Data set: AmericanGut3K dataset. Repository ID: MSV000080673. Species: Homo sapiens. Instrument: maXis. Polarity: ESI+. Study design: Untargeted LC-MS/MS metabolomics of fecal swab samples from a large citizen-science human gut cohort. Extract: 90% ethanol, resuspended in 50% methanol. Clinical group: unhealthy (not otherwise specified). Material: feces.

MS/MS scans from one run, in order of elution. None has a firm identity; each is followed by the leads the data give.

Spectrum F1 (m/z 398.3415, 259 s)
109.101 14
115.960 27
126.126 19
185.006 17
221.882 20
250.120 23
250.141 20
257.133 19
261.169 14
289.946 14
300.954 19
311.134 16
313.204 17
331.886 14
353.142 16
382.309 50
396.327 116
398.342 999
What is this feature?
Best ion formula, uncertain: C27H44NO+.

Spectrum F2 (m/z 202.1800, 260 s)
79.057 15
84.959 15
92.965 14
109.100 16 C8H13+ (C3H11NO2 lost)
117.897 19
155.973 13
156.176 37
174.185 298 C10H24NO+ (CO lost)
184.168 67 C11H22NO+ (H2O lost)
184.201 19
185.171 27
197.130 15
202.180 999 C11H24NO2+ (precursor)
Annotation?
C11H24NO2+; most likely C11H23NO2 as [M+H]+. No structure assigned. A better scan would help confirm this. Estimated probability 0.84.

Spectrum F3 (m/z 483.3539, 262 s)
89.059 63 C4H9O2+ from *COC(C)CO
95.087 68
101.097 87 C6H13O+
114.094 70
117.091 999 C6H13O2+
119.086 90 C9H11+
167.138 73
175.131 318
176.133 82
199.129 68
233.176 158
243.205 75
291.690 68
337.892 63
368.207 75
481.225 80
481.358 63
483.350 141 C24H51O9+ (precursor)
Best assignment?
Likely PPG (8), CC(O)COC(C)COC(C)COC(C)COC(C)COC(C)COC(C)COC(C)CO (C24H50O9, [M+H]+). Likely class: Organooxygen compounds. Estimated probability 0.83.
Structure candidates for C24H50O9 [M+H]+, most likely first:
- PPG (8), CC(O)COC(C)COC(C)COC(C)COC(C)COC(C)COC(C)COC(C)CO: 83%
- CC(O)COC(C)COC(C)COC(C)COCC(C)OCC(C)OCC(C)OCC(C)O: 3%
- other: 14%

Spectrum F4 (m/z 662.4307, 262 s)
89.060 181 C4H9O2+
133.086 105
143.106 999 C8H15O2+
144.110 102
221.137 126 C10H21O5+
240.080 71 C18H10N+
262.126 74
447.229 74
453.717 83
479.669 81
543.264 81
551.305 102
557.987 105
571.025 114
645.410 105
646.414 136
660.405 114
662.435 785 C30H64NO14+ (precursor)
Identity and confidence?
Ion formula C30H64NO14+; adduct and structure open. A better scan would help confirm this. Estimated probability 0.93.

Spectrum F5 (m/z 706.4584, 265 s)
133.088 247
143.106 999 C8H15O2+
177.113 184 C8H17O4+
187.155 96
243.151 96
287.174 160
291.088 99
307.160 96
342.969 111
471.223 93
501.178 99
558.086 96
580.028 105
583.024 105
689.439 301
703.785 96
704.393 120
706.457 939 C32H68NO15+ (precursor)
Identity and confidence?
Best ion formula, uncertain: C32H68NO15+. A better scan would help confirm this. Estimated probability 0.80.

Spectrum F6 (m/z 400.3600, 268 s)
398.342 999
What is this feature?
Best ion formula, uncertain: C27H46NO+. A better scan would help confirm this.

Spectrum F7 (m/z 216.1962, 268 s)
109.091 32
132.888 47
136.936 38
140.954 32
151.147 98
156.175 89 C10H22N+ (C2H4O2 lost)
174.185 763 C10H24NO+ (C2H2O lost)
174.952 40
175.188 170
176.197 70
177.925 42
190.058 60
195.082 45
202.078 47
216.196 999 C12H26NO2+ (precursor)
What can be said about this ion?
C12H26NO2+; most likely C12H25NO2 as [M+H]+. No structure assigned. A better scan would help confirm this. Estimated probability 0.91.
Structure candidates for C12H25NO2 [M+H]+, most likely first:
- CC(=O)NCCCCCCCCCCO (in silico): 9%
- CCCCCCCCN(CCO)C(C)=O (in silico): 5%
- other: 86%

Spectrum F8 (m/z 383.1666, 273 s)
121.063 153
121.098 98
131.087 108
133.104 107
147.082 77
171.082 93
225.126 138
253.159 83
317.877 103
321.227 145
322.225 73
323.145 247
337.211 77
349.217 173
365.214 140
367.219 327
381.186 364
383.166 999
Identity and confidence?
Best ion formula, uncertain: C17H28NaO8+. A better scan would help confirm this.

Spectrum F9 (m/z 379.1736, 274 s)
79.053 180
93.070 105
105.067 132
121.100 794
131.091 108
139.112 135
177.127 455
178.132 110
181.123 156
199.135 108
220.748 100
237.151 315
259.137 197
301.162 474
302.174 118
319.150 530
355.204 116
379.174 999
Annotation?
C18H28NaO7+; most likely C18H28O7 as [M+Na]+. No structure assigned.

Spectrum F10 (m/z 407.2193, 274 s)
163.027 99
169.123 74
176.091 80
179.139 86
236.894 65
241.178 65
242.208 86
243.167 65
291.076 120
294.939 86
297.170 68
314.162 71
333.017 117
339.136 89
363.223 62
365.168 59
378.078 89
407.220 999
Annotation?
Best ion formula, uncertain: C24H32NaO4+. This ion alone may not settle the call.

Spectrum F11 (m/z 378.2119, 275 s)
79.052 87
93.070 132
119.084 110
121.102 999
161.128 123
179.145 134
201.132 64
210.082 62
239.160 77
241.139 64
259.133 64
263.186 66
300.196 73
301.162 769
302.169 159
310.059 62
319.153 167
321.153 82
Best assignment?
Best ion formula, uncertain: C17H32NO8+. A better scan would help confirm this.

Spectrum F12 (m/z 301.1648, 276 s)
79.055 84 C6H7+
92.967 71
93.068 74
95.086 58 C7H11+
105.067 76
121.101 999 C9H13+ (C6H12O6 lost)
136.119 69
151.146 61
161.126 71
165.089 81
183.099 112
207.056 86
239.162 66
258.251 58
271.185 71
283.169 135
299.108 107
299.169 79
Which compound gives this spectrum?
C15H25O6+; most likely C15H24O6 as [M+H]+. No structure assigned. Estimated probability 0.77.

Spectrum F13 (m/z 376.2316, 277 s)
81.074 121
107.089 93
121.102 834
123.080 143 C8H11O+
124.111 101
137.097 126
161.132 553 C12H17+
162.136 135
179.142 373
180.150 93
181.120 135
183.096 98
238.159 213
239.164 999 C14H23O3+ (C4H11NO4 lost)
240.166 311
299.183 716 C16H27O5+ (C2H7NO2 lost)
300.194 104
346.224 95 C17H32NO6+ (CH2O lost)
Annotation?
C18H34NO7+; most likely C18H30O7 as [M+NH4]+. No structure assigned. A better scan would help confirm this. Estimated probability 0.89.

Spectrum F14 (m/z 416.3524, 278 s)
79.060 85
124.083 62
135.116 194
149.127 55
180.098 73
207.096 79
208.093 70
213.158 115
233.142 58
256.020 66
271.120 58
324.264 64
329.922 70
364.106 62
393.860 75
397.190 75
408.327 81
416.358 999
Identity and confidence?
Small ions: 135.116 C10H15+. No formula scored well. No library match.

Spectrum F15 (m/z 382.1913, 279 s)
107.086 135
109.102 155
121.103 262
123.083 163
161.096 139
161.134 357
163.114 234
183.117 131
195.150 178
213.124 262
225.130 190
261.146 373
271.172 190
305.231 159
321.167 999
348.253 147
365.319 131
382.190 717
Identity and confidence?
Best ion formula, uncertain: C22H25FN3O2+. A better scan would help confirm this.

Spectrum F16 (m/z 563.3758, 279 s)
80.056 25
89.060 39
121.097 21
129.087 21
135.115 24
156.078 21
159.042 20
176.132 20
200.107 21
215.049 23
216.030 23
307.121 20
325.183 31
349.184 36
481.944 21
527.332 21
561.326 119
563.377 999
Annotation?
Ion formula C27H56NaO10+; adduct and structure open. This ion alone may not settle the call.

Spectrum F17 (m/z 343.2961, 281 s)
109.102 45
240.233 999 C15H30NO+ (C4H9NO2 lost)
241.233 164
291.091 58
327.234 55
Identity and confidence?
Ion formula C19H39N2O3+; adduct and structure open. Likely class: Carboxylic acids and derivatives. A better scan would help confirm this. Estimated probability 0.94.

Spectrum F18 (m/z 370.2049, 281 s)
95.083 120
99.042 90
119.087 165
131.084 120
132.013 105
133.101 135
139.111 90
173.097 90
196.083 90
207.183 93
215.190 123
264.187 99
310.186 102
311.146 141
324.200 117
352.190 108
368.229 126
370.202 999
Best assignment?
Best ion formula, uncertain: C19H32NO4S+. A better scan would help confirm this.

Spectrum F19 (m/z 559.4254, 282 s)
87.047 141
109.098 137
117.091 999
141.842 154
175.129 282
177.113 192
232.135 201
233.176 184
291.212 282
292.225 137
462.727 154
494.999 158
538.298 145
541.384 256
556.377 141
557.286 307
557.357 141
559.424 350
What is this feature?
Small ions: 117.091 C6H13O2+. No formula scored well. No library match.

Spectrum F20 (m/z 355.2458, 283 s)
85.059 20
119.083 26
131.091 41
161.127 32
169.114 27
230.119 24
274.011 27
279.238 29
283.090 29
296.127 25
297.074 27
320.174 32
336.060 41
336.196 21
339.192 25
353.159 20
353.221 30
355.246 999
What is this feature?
Ion formula C18H36NaO5+; adduct and structure open. This ion alone may not settle the call.

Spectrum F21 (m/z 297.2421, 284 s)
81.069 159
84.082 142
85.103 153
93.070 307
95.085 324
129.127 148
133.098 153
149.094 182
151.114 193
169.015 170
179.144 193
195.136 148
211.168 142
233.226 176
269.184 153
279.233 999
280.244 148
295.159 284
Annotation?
Neutral losses: CH2O2 + H2O to 233.226. Small ions: 93.070 C7H9+, 81.069 C6H9+. No formula scored well. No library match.

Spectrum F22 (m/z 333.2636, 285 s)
81.067 81
95.086 145 C7H11+
109.101 105 C8H13+
123.111 81
127.112 92 C8H15O+
128.121 80
135.118 126 C10H15+ (C8H22O5 lost)
139.114 71
147.116 78
149.134 57
167.107 80 C10H15O2+ (C8H22O3 lost)
169.122 93 C10H17O2+ (C8H20O3 lost)
170.127 52
181.159 112 C12H21O+ (C6H16O4 lost)
187.131 76
279.231 999 C18H31O2+ (3 H2O lost)
280.236 158
297.239 320
What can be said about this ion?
C18H37O5+; most likely C18H36O5 as [M+H]+. No structure assigned. A better scan would help confirm this. Estimated probability 0.77.

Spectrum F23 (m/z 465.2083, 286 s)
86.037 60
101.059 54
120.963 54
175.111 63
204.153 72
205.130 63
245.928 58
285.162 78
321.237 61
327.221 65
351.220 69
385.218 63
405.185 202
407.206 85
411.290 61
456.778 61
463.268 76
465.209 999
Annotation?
Best ion formula, uncertain: C22H34NaO9+.

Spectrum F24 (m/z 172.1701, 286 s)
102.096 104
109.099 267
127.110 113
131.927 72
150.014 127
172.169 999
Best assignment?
Best ion formula, uncertain: C10H22NO+. A better scan would help confirm this.

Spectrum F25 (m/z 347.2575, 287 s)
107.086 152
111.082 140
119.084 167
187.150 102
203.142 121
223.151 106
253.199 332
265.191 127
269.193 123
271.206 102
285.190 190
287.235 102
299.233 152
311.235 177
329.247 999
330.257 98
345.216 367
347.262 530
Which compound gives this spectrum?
Neutral losses: H2O to 329.247, 2 H2O to 311.235, C2H4O2 to 287.235. Small ions: 107.086 C8H11+. No formula scored well. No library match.
